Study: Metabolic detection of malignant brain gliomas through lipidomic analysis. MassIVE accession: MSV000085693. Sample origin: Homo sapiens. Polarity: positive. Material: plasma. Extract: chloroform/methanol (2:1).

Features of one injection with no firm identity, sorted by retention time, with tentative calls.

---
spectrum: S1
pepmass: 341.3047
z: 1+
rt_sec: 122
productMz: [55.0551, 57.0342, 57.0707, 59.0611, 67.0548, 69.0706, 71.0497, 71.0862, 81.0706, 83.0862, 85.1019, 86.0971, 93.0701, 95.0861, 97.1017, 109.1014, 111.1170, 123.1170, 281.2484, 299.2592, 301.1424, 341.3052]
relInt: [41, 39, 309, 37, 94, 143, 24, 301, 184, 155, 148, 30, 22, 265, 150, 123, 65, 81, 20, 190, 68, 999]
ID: Precursor loses C3H6 to 299.2592. Probably MG 18:0, C21H42O4, as [M+H-H2O]+.

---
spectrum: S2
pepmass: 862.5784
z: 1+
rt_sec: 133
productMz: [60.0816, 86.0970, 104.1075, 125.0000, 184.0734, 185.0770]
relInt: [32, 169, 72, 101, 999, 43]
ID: By mass alone: 104.1075 C5H14NO+, 86.0970 C5H12N+.

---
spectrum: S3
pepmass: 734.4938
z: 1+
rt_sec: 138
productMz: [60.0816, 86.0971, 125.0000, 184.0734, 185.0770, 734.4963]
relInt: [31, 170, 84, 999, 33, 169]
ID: Probably PS 32:1, C38H72NO10P, as [M+H]+.

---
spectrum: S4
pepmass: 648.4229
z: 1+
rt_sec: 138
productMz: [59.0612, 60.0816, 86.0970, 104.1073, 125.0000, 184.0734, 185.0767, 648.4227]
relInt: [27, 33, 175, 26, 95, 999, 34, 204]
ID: Best ion formula, uncertain: C33H63NO9P+.

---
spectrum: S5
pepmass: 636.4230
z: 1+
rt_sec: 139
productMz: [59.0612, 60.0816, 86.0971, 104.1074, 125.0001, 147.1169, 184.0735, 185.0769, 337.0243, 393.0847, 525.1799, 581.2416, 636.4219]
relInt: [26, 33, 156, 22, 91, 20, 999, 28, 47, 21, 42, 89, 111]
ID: C32H63NO9P+; most likely C32H62NO9P as [M+H]+. No structure assigned. Likely class: Glycerophospholipids.

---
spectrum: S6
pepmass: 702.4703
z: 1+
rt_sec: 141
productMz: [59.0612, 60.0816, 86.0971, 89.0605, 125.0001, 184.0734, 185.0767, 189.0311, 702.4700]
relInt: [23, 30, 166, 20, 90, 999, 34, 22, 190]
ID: Best ion formula, uncertain: C37H69NO9P+.

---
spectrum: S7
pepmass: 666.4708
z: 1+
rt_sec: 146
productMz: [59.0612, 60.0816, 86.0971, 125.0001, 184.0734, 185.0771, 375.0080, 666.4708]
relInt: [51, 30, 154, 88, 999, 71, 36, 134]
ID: Tentatively the lipid PC 26:0;O (C34H68NO9P, [M+H]+).

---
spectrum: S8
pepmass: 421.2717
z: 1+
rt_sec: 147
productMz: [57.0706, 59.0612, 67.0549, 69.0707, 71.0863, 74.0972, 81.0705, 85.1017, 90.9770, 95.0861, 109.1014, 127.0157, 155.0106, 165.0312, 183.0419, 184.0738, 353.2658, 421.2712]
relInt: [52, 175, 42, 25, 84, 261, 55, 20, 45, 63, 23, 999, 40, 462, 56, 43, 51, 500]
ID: By mass alone: 95.0861 C7H11+, 81.0705 C6H9+, 74.0972 C4H12N+, 71.0863 C5H11+, 59.0612 C2H7N2+, 57.0706 C4H9+.

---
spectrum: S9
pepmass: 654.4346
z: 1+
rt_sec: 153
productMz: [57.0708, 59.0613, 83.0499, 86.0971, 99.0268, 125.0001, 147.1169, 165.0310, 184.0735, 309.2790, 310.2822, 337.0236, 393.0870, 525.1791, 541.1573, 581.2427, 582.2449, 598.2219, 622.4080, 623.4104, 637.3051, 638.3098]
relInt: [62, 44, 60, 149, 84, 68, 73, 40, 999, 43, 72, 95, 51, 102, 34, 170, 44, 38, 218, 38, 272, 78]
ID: C32H65NO10P+; most likely C32H64NO10P as [M+H]+. No structure assigned.

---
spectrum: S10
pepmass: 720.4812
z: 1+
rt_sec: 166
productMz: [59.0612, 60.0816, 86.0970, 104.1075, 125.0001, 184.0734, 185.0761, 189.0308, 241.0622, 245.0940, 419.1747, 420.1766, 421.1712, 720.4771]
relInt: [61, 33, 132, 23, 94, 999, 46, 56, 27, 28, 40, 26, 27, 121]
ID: Best ion formula, uncertain: C37H71NO10P+. Likely class: Glycerophospholipids.

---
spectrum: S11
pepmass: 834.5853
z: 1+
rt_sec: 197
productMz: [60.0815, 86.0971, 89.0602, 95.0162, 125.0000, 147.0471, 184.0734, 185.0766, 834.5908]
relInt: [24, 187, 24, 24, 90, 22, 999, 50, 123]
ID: Tentatively the lipid PC 36:2;O3 (C44H84NO11P, [M+H]+).

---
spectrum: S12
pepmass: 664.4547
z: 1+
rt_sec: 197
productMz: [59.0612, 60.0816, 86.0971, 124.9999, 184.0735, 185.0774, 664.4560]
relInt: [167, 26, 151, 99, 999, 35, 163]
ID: Probably PC 26:1;O, C34H66NO9P, as [M+H]+.

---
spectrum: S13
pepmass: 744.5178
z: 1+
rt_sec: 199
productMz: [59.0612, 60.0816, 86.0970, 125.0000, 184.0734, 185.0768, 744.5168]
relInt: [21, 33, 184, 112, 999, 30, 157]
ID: Tentatively the lipid PC 32:3;O (C40H74NO9P, [M+H]+).

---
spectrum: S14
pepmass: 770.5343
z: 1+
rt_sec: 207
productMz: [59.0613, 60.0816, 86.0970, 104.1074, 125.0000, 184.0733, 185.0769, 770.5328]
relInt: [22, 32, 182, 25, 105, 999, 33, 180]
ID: Tentatively the lipid PC 34:4;O (C42H76NO9P, [M+H]+).

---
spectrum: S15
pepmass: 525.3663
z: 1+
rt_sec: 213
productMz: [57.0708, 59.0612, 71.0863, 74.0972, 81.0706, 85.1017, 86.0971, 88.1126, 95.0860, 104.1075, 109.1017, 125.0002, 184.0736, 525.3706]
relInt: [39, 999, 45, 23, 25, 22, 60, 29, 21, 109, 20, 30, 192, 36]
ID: By mass alone: 104.1075 C5H14NO+, 86.0971 C5H12N+, 59.0612 C2H7N2+. Candidate ion formulas, none certain: C25H54N2O7P+ 0.28.

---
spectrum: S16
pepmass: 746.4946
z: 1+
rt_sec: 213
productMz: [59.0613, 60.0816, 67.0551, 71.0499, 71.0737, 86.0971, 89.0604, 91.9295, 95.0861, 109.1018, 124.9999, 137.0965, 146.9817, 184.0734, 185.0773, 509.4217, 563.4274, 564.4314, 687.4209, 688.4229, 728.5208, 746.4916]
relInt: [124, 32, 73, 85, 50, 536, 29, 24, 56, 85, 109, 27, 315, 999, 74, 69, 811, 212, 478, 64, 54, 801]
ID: By mass alone: 109.1018 C8H13+, 95.0861 C7H11+, 86.0971 C5H12N+, 71.0499 C4H7O+, 67.0551 C5H7+, 59.0613 C2H7N2+.

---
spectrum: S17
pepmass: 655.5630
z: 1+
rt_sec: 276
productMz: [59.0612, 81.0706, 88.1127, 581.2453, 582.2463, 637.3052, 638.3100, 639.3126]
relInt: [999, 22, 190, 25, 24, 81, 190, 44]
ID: By mass alone: 88.1127 C5H14N+, 59.0612 C2H7N2+. Candidate ion formulas, none certain: C38H75N2O6+ 0.12.

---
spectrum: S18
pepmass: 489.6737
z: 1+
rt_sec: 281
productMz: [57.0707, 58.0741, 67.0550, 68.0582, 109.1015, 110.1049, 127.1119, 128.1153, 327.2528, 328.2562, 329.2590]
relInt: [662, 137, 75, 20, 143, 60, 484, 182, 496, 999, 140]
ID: By mass alone: 109.1015 C8H13+, 67.0550 C5H7+, 57.0707 C4H9+.

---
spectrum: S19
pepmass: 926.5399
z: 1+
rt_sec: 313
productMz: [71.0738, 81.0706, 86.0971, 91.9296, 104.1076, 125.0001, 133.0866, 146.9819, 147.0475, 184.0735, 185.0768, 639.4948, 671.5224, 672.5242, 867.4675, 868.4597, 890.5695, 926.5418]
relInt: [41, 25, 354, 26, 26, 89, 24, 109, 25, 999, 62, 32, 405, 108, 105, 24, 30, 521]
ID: Precursor loses C3H9N to 867.4675. By mass alone: 86.0971 C5H12N+.

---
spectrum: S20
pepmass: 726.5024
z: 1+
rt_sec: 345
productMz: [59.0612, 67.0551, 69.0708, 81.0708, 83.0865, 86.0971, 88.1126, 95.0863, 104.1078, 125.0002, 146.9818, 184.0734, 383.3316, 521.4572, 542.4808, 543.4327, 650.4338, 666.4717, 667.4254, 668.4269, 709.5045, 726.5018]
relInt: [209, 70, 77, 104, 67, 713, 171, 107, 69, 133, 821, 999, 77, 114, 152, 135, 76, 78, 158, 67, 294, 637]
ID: By mass alone: 104.1078 C5H14NO+, 95.0863 C7H11+, 88.1126 C5H14N+, 86.0971 C5H12N+, 81.0708 C6H9+, 69.0708 C5H9+, 67.0551 C5H7+, 59.0612 C2H7N2+. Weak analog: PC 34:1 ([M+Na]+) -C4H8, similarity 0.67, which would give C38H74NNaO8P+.

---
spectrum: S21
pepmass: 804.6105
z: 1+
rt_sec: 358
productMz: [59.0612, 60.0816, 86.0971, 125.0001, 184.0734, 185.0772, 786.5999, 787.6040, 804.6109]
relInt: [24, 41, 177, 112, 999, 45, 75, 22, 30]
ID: C44H87NO9P+; most likely C44H86NO9P as [M+H]+. No structure assigned. Likely class: Glycerophospholipids.

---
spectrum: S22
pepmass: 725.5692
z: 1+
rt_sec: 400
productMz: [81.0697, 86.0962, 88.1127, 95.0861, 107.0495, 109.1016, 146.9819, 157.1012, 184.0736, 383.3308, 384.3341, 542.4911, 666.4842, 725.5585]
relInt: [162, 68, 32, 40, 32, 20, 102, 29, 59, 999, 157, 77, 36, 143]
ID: By mass alone: 86.0962 C5H12N+, 81.0697 C6H9+.
